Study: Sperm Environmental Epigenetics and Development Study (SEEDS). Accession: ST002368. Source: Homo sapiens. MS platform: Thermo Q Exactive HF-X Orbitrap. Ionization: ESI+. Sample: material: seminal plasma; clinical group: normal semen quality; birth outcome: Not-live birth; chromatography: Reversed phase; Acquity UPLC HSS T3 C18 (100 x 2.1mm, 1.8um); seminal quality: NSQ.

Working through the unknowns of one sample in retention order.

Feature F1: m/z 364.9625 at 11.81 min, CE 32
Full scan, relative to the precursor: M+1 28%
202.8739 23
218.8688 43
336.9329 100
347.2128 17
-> Likely inorganic or metal-containing ion.

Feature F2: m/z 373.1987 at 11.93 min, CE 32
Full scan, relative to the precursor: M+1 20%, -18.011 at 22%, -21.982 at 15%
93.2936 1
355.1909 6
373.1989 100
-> The ion is C20H30NaO5+. A better scan would help confirm this.

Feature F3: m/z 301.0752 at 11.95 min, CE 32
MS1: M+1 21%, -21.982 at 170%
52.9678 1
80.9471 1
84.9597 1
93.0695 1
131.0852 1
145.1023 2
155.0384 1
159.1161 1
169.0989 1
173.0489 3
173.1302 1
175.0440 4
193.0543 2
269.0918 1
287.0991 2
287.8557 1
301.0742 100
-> Tentative composition C18H15NaOP+. Another ion of the same compound would help confirm this.
